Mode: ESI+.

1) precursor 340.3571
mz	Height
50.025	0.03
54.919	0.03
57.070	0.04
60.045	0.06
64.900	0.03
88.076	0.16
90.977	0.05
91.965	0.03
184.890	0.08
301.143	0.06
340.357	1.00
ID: Tentative composition C22H46NO+. Elutes at 365 s.

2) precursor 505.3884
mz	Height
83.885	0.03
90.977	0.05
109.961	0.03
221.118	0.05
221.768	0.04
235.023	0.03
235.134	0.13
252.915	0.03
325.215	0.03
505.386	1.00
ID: Tentative composition C31H53O5+. Elutes at 365 s.

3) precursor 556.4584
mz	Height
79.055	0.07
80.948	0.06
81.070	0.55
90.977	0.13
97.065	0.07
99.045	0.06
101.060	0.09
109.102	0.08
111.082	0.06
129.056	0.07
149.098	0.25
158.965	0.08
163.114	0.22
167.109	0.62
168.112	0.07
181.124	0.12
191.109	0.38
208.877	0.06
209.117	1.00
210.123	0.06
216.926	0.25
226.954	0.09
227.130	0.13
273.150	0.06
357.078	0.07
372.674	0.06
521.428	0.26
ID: Tentative composition C32H62NO6+. A better scan would help confirm this. Elutes at 370 s.

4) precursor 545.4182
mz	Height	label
60.928	0.02
81.070	0.03
90.977	0.03
247.758	0.02
261.120	0.05
261.145	1.00	C14H22NaO3+
262.150	0.18
343.227	0.15	C20H32NaO3+
351.799	0.03
536.006	0.03
545.418	0.56	C32H58NaO5+ precursor
ID: Tentative composition C32H58NaO5+. A better scan would help confirm this. Elutes at 370 s.

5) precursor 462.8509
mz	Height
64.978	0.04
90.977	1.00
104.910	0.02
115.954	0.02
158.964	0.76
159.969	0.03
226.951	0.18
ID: Likely salt cluster ion: C4H8O10Cl2Na6K+. Elutes at 366 s.

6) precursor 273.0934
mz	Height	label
62.982	0.01
73.029	0.01	C3H5O2+
88.076	0.01
90.977	0.01
149.097	0.01
150.105	0.05
223.980	0.01
232.161	0.01
273.094	1.00	C10H18NaO7+ precursor
ID: Tentative composition C10H18NaO7+. This ion alone may not settle the call. Elutes at 367 s.

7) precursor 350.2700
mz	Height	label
57.070	0.11	C4H9+
71.086	0.08	C5H11+
85.109	0.07
89.060	0.08
90.977	0.24
91.922	0.07
100.076	0.27	C5H10NO+
103.013	0.06
113.061	0.06	C6H9O2+
139.994	0.07
254.930	0.07
304.260	0.67	C20H34NO+ loss of CH2O2
305.266	0.16
308.833	0.07
311.128	0.15
319.887	0.08
350.267	1.00	C21H36NO3+ precursor
ID: Ion C21H36NO3+, likely [M+H]+ of C21H35NO3; structure open. Elutes at 367 s.
Candidates for C21H35NO3 [M+H]+, with the chance of each: 2-amino-3-(4-dodecoxyphenyl)propanoic acid, CCCCCCCCCCCCOc1ccc(CC(N)C(=O)O)cc1 (0.35); something else (0.65)

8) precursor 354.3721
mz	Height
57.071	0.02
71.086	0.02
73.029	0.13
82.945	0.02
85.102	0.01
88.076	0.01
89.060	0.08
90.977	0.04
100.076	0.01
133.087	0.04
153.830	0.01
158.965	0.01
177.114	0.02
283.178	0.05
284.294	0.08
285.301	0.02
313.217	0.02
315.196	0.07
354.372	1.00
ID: Tentative composition C23H48NO+. A better scan would help confirm this. Elutes at 365 s.

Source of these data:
Species: Homo sapiens
Acquired on: Q Exactive
Preparation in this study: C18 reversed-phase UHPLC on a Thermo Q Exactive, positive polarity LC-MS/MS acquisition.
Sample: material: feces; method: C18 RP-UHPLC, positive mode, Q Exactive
Study: ONR HumanStudy
MassIVE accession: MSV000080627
